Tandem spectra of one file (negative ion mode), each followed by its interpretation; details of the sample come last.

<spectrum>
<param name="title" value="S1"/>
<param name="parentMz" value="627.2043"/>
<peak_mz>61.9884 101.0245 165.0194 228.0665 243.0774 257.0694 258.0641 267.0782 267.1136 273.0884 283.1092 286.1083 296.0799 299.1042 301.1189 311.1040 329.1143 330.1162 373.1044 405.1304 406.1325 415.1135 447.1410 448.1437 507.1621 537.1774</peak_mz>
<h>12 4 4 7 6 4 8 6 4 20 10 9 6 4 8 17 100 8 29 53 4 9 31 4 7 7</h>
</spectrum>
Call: Mass differences fit C6H12O6 to 447.1410. Tentative formulas, best first: C19H39N4O17S- (score 0.67, explains 97%). Assuming C19H39N4O17S-: fragment formulas: 507.1621 C15H31N4O13S-, 447.1410 C13H27N4O11S-, 405.1304 C11H25N4O10S-, 373.1044 C10H21N4O9S-, 301.1189 C8H21N4O6S-, 165.0194 C8H5O4-, 101.0245 C4H5O3-. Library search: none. CE 27.5.

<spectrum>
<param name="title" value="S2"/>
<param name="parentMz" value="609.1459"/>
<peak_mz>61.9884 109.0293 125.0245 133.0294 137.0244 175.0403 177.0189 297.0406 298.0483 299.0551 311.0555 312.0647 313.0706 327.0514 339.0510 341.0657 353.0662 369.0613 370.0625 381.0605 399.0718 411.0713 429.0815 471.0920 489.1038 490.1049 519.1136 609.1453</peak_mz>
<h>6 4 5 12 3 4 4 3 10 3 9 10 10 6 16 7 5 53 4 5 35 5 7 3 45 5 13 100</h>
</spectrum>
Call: Ion formula C27H29O16-; adduct and structure open. CE 27.5.

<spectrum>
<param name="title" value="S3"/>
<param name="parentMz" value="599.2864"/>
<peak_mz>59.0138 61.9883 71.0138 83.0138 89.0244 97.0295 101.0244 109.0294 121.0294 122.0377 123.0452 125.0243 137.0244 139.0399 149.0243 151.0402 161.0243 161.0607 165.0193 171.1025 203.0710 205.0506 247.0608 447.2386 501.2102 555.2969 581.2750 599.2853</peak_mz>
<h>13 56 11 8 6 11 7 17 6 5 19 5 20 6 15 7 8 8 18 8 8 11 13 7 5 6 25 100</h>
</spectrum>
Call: Ion formula probably C33H43O10-. CE 27.5.
Annotated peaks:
  59.0138: C2H3O2-
  71.0138: C3H3O2-
  83.0138: C4H3O2-
  89.0244: C3H5O3-
  97.0295: C5H5O2-
  101.0244: C4H5O3-
  109.0294: C6H5O2-
  121.0294: C7H5O2-
  123.0452: C7H7O2-
  125.0243: C6H5O3-
  137.0244: C7H5O3-
  139.0399: C7H7O3-
  149.0243: C8H5O3-
  151.0402: C8H7O3-
  161.0243: C9H5O3-
  161.0607: C10H9O2-
  165.0193: C8H5O4-
  171.1025: C9H15O3-
  203.0710: C12H11O3-
  205.0506: C11H9O4-
  555.2969: C32H43O8- (CO2 lost)
  599.2853: C33H43O10- precursor

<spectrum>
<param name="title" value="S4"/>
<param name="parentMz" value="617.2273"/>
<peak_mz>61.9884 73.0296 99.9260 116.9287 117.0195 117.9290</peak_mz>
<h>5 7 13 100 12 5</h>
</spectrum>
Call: By mass alone: 117.0195 C4H5O4-, 73.0296 C3H5O2-. No formula scored well. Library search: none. CE 27.5.

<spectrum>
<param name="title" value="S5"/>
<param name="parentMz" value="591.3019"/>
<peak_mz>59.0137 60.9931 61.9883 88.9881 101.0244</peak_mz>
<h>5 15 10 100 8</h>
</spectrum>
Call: By mass alone: 101.0244 C4H5O3-. Tentative formulas, best first: C33H43N4O4S- (score 0.10, explains 88%). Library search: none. CE 27.5.

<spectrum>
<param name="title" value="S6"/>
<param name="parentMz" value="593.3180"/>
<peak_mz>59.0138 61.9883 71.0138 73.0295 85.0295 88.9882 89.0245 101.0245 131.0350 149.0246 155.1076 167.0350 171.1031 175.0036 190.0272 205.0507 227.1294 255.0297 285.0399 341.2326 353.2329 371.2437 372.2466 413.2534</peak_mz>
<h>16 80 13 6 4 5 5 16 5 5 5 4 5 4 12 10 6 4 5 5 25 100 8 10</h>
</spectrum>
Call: Ion formula C28H49O13-; adduct and structure open. CE 27.5.

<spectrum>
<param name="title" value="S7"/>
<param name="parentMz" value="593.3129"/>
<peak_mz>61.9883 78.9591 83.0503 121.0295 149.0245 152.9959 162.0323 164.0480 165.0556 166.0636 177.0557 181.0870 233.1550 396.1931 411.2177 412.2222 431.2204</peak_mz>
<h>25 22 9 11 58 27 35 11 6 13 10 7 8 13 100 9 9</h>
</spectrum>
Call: By mass alone: 149.0245 C8H5O3-, 121.0295 C7H5O2-, 83.0503 C5H7O-. No formula scored well. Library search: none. CE 27.5.

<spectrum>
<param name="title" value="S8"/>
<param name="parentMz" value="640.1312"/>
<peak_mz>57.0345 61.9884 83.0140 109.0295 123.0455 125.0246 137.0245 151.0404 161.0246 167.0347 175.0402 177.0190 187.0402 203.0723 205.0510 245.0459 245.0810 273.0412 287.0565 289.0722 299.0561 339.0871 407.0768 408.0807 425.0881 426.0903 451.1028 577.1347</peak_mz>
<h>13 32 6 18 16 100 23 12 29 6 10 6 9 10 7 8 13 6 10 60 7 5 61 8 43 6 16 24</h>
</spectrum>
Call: Ion formula probably C30H26NO15-. CE 27.5.
Annotated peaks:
  57.0345: C3H5O-
  83.0140: C4H3O2-
  109.0295: C6H5O2-
  123.0455: C7H7O2-
  125.0246: C6H5O3-
  137.0245: C7H5O3-
  151.0404: C8H7O3-
  161.0246: C9H5O3-
  167.0347: C8H7O4-
  175.0402: C10H7O3-
  177.0190: C9H5O4-
  187.0402: C11H7O3-
  203.0723: C12H11O3-
  205.0510: C11H9O4-
  245.0459: C13H9O5-
  273.0412: C14H9O6-
  287.0565: C15H11O6-
  289.0722: C15H13O6-
  299.0561: C16H11O6-
  425.0881: C22H17O9-

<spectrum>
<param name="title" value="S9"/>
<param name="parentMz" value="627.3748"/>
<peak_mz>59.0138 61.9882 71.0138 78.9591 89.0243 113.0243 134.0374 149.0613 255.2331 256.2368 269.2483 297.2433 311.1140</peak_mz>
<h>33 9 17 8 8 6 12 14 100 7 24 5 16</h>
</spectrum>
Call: Ion formula probably C33H55O11-. CE 27.5.
Annotated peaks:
  59.0138: C2H3O2-
  71.0138: C3H3O2-
  89.0243: C3H5O3-
  113.0243: C5H5O3-
  134.0374: C8H6O2-•
  149.0613: C9H9O2-
  255.2331: C16H31O2-
  269.2483: C17H33O2-
  297.2433: C18H33O3-
  311.1140: C15H19O7-

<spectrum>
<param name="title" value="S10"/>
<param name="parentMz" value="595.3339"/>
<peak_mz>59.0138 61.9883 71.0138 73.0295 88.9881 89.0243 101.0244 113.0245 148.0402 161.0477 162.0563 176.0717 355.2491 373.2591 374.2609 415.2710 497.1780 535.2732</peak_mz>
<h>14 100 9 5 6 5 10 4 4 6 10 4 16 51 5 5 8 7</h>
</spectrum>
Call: By mass alone: 101.0244 C4H5O3-, 89.0243 C3H5O3-, 73.0295 C3H5O2-, 71.0138 C3H3O2-, 59.0138 C2H3O2-. No formula scored well. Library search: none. CE 27.5.

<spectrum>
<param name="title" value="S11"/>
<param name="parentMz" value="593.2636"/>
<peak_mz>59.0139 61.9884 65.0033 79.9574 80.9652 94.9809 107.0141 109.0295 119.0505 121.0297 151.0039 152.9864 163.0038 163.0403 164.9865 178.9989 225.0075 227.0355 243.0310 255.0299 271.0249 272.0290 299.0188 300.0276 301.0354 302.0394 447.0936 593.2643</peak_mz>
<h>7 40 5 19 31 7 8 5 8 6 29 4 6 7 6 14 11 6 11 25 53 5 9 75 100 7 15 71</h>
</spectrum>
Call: By mass alone: 59.0139 C2H3O2-. Tentative formulas, best first: C27H45O12S- (score 0.41, explains 85%). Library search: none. CE 27.5.

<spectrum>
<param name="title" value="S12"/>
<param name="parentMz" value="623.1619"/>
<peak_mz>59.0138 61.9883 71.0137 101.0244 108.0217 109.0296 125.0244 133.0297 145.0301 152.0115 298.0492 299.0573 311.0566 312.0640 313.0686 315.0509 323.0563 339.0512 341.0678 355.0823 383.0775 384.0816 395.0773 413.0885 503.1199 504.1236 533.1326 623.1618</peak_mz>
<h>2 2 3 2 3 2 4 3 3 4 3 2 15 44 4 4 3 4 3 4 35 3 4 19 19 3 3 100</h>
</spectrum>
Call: Tentatively COc1cc(-c2cc(=O)c3c(O)c(C4OC(CO)C(O)C(O)C4O)c(O)c(C4OC(CO)C(O)C(O)C4O)c3o2)ccc1O or a related isomer (C28H32O16, [M-H]-). CE 27.5.
Candidates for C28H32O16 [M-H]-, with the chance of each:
  3,8-Di-C-glucopyranosyldiosmetin, COc1ccc(-c2oc3c(C4OC(CO)C(O)C(O)C4O)c(O)cc(O)c3c(=O)c2C2OC(CO)C(O)C(O)C2O)cc1O, p=0.09
  COc1cc(-c2cc(=O)c3c(O)c(C4OC(CO)C(O)C(O)C4O)c(O)c(C4OC(CO)C(O)C(O)C4O)c3o2)ccc1O, p=0.04
  COc1ccc(-c2cc(=O)c3c(O)c(C4OC(CO)C(O)C(O)C4O)c(O)c(C4OC(CO)C(O)C(O)C4O)c3o2)cc1O, p=0.03
  none of these, p=0.84
Annotated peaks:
  59.0138: C2H3O2-
  71.0137: C3H3O2-
  101.0244: C4H5O3-
  109.0296: C6H5O2-
  125.0244: C6H5O3-
  133.0297: C8H5O2-
  145.0301: C9H5O2-
  299.0573: C16H11O6-
  311.0566: C17H11O6-
  312.0640: C17H12O6-•
  315.0509: C16H11O7-
  323.0563: C18H11O6-
  339.0512: C18H11O7-
  341.0678: C18H13O7-
  355.0823: C19H15O7-
  383.0775: C20H15O8-
  395.0773: C21H15O8-
  413.0885: C21H17O9-
  503.1199: C24H23O12- (C4H8O4 lost)
  533.1326: C25H25O13- (C3H6O3 lost)
  623.1618: C28H31O16- precursor

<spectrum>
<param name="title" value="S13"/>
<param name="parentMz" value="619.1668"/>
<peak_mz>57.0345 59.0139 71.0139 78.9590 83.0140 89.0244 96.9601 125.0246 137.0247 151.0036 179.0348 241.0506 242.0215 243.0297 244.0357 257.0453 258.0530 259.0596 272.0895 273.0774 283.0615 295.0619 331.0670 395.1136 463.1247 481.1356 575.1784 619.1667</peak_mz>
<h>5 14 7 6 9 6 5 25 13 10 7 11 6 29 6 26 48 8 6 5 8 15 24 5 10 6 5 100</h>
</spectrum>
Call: Ion formula probably C29H31O15-. CE 27.5.
Annotated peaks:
  57.0345: C3H5O-
  59.0139: C2H3O2-
  71.0139: C3H3O2-
  83.0140: C4H3O2-
  89.0244: C3H5O3-
  125.0246: C6H5O3-
  137.0247: C7H5O3-
  179.0348: C9H7O4-
  241.0506: C14H9O4-
  243.0297: C13H7O5-
  257.0453: C14H9O5-
  273.0774: C15H13O5-
  283.0615: C16H11O5-
  295.0619: C17H11O5-
  331.0670: C13H15O10-
  395.1136: C22H19O7-
  463.1247: C22H23O11- (C7H8O4 lost)
  481.1356: C22H25O12- (C7H6O3 lost)
  575.1784: C28H31O13- (CO2 lost)
  619.1667: C29H31O15- precursor

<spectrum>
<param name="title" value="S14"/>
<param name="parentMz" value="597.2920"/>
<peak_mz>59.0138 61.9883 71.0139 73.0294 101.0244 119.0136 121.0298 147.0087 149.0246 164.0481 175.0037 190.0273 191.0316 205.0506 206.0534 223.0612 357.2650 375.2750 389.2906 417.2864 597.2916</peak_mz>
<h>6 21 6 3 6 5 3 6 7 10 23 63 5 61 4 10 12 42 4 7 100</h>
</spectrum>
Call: By mass alone: 149.0246 C8H5O3-, 101.0244 C4H5O3-, 71.0139 C3H3O2-, 59.0138 C2H3O2-. No formula scored well. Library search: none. CE 27.5.

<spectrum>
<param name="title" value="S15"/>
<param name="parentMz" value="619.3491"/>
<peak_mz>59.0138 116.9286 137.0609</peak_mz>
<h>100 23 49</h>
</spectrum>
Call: Ion formula probably C34H51O10-. CE 27.5.
Annotated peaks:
  59.0138: C2H3O2-
  137.0609: C8H9O2-

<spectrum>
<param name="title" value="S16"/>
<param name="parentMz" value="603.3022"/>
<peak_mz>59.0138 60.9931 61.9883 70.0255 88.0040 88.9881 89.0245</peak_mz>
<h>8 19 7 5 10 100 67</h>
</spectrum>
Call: By mass alone: 89.0245 C3H5O3-, 59.0138 C2H3O2-. No formula scored well. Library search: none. CE 27.5.

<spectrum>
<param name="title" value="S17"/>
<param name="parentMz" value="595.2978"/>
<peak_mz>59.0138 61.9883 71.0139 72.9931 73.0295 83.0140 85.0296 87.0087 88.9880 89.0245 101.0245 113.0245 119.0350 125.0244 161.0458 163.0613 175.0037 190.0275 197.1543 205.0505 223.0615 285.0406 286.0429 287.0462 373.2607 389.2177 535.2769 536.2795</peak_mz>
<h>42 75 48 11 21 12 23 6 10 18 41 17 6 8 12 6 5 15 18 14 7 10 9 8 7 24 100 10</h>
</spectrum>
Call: Ion formula probably C27H47O14-. CE 27.5.
Annotated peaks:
  59.0138: C2H3O2-
  71.0139: C3H3O2-
  72.9931: C2HO3-
  73.0295: C3H5O2-
  83.0140: C4H3O2-
  85.0296: C4H5O2-
  87.0087: C3H3O3-
  88.9880: C2HO4-
  89.0245: C3H5O3-
  101.0245: C4H5O3-
  113.0245: C5H5O3-
  119.0350: C4H7O4-
  125.0244: C6H5O3-
  161.0458: C6H9O5-
  163.0613: C6H11O5-
  190.0275: C10H6O4-•
  197.1543: C12H21O2-
  205.0505: C11H9O4-
  223.0615: C11H11O5-
  285.0406: C15H9O6-
  373.2607: C20H37O6-
  535.2769: C25H43O12- (C2H4O2 lost)

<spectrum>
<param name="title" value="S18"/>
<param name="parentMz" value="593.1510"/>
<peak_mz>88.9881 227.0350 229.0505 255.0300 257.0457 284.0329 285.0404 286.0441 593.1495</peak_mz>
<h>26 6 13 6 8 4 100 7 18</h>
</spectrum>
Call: Tentatively kaempferol-3-O-rutinoside, CC1OC(OCC2OC(Oc3c(-c4ccc(O)cc4)oc4cc(O)cc(O)c4c3=O)C(O)C(O)C2O)C(O)C(O)C1O or a related isomer (C27H30O15, [M-H]-). Likely class: Flavonoids. CE 27.5.
Candidates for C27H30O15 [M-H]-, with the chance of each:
  kaempferol-3-O-rutinoside, CC1OC(OCC2OC(Oc3c(-c4ccc(O)cc4)oc4cc(O)cc(O)c4c3=O)C(O)C(O)C2O)C(O)C(O)C1O, p=0.62
  Kaempferol-3-O-glucoside-3''-rhamnoside, CC1OC(OC2C(O)C(CO)OC(Oc3c(-c4ccc(O)cc4)oc4cc(O)cc(O)c4c3=O)C2O)C(O)C(O)C1O, p=0.03
  Kaempferol-7-O-neohesperidoside, CC1OC(OC2C(Oc3c(-c4ccc(O)cc4)oc4cc(O)cc(O)c4c3=O)OC(CO)C(O)C2O)C(O)C(O)C1O, p=0.03
  none of these, p=0.32
Annotated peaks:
  88.9881: C2HO4-
  227.0350: C13H7O4-
  229.0505: C13H9O4-
  257.0457: C14H9O5-
  285.0404: C15H9O6-
  593.1495: C27H29O15- precursor

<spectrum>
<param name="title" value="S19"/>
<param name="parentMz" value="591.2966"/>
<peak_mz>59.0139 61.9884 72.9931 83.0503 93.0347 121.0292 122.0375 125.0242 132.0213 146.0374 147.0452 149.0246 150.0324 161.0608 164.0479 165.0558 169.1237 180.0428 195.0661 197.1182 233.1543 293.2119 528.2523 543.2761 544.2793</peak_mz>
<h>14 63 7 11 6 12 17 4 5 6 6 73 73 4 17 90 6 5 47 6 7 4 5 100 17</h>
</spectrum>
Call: By mass alone: 169.1237 C10H17O2-, 93.0347 C6H5O-, 83.0503 C5H7O-, 72.9931 C2HO3-, 59.0139 C2H3O2-. No formula scored well. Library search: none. CE 27.5.

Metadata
Species named by the depositors: Laurus nobilis
MS platform: Q Exactive
Data set: Reference metabolome of Laurus nobilis, several tissues, redundant spectra removed
